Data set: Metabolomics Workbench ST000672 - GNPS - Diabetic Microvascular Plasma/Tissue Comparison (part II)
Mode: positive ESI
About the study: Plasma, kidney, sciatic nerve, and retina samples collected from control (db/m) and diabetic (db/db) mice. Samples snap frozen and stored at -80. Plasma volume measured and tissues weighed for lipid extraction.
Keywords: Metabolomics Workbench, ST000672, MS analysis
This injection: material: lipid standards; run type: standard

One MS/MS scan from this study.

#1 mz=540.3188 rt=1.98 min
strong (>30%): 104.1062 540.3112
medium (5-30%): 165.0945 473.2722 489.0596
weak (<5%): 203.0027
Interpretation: Ion formula probably C25H49NO9P+. What was isolated is the M+2 isotope of that ion.
